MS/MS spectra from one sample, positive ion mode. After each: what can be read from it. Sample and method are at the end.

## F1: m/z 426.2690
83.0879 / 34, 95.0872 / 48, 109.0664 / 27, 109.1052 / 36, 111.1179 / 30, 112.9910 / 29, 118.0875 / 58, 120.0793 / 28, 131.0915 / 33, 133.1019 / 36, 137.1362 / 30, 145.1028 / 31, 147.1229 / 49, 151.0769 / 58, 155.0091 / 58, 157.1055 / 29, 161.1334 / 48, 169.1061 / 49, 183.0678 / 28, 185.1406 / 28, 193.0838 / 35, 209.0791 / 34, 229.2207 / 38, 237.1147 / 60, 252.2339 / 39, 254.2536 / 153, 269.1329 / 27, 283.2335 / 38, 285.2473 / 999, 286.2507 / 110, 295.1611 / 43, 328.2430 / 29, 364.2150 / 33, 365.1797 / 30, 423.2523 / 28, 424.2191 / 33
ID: Small ions: 151.0769 C9H11O2+, 118.0875 C5H12NO2+. It comes off at 5.8 min.

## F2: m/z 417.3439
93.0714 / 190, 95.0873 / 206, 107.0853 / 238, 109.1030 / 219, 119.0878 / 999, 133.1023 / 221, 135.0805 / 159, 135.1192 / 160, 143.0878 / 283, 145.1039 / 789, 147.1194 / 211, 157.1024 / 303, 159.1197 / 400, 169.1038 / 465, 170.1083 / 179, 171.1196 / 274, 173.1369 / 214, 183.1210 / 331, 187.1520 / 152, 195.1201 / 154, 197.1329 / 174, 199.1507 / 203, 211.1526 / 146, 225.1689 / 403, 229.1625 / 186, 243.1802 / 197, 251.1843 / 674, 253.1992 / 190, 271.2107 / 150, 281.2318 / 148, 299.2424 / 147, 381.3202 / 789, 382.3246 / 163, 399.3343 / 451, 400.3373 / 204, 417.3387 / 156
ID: Losses from the precursor: H2O to 399.3343. Small ions: 157.1024 C12H13+, 133.1023 C10H13+, 107.0853 C8H11+. It comes off at 5.9 min.

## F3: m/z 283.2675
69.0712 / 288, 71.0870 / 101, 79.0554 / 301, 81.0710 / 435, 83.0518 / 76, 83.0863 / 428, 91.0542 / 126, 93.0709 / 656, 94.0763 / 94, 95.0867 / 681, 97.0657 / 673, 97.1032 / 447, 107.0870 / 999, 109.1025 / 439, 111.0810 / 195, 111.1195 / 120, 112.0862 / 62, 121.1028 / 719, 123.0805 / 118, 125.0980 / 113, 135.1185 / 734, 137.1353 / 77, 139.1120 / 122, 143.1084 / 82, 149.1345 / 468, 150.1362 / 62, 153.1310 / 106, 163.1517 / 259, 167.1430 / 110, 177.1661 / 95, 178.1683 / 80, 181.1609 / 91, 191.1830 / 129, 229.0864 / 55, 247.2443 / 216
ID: Small ions: 83.0863 C6H11+, 81.0710 C6H9+, 79.0554 C6H7+, 69.0712 C5H9+. It comes off at 7.0 min.

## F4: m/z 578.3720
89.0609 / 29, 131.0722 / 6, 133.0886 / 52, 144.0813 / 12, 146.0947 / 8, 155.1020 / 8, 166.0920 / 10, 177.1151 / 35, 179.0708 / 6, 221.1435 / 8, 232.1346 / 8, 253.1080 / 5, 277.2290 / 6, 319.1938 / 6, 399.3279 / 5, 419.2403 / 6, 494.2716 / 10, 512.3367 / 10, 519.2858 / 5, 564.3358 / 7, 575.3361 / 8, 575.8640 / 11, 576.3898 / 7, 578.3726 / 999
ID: Small ions: 144.0813 C10H10N+, 89.0609 C4H9O2+. Commonly read as 89.0609 (polyethylene glycol unit), though other structures fit. It comes off at 6.8 min.

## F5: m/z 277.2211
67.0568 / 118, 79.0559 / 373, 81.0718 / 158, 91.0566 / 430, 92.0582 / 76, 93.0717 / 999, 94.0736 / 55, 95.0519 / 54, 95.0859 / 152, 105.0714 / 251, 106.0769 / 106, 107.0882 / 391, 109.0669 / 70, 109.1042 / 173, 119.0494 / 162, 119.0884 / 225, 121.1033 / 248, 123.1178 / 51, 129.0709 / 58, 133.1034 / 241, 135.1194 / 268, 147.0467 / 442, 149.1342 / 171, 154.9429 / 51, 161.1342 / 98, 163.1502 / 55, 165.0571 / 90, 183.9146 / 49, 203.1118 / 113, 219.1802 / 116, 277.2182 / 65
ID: No annotation. It comes off at 6.2 min.

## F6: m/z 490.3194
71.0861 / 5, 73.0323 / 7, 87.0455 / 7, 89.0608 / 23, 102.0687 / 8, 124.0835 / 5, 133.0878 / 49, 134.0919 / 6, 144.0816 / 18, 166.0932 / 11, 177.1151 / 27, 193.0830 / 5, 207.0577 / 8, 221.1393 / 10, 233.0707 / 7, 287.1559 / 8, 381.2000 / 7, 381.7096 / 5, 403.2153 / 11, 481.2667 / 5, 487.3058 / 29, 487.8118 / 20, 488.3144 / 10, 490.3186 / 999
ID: Small ions: 144.0816 C10H10N+, 89.0608 C4H9O2+, 87.0455 C4H7O2+, 71.0861 C5H11+. Commonly read as 89.0608 (polyethylene glycol unit), though other structures fit. It comes off at 6.8 min.

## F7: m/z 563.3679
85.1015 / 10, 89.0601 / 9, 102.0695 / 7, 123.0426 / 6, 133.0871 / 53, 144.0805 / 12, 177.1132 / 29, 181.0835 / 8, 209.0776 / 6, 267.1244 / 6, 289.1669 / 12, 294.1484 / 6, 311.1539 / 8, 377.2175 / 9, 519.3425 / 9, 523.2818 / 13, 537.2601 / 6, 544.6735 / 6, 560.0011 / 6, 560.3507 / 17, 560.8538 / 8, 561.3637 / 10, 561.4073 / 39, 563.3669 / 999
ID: Small ions: 89.0601 C4H9O2+, 85.1015 C6H13+. Commonly read as 89.0601 (polyethylene glycol unit), though other structures fit. It comes off at 7.2 min.

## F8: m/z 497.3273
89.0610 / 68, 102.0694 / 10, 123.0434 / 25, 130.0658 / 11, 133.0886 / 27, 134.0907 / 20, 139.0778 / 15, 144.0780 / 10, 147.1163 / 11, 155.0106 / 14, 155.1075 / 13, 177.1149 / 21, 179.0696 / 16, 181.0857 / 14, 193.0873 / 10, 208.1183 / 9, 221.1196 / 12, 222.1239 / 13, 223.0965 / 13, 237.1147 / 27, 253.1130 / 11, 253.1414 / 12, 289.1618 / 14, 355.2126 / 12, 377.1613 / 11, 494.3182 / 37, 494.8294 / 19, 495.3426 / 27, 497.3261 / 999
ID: Small ions: 130.0658 C9H8N+, 89.0610 C4H9O2+. Commonly read as 130.0658 (indole methylene), 89.0610 (polyethylene glycol unit), though other structures fit. It comes off at 7.3 min.

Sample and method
Sample origin: Ceratotherium simum simum
Acquired on: maXis
Preparation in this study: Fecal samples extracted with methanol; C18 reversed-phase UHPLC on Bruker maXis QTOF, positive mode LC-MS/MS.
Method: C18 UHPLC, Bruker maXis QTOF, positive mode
Material: feces
Extract: methanol
Title: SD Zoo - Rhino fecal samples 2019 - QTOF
Tags: rhino, transition, fecal metabolome
Accession: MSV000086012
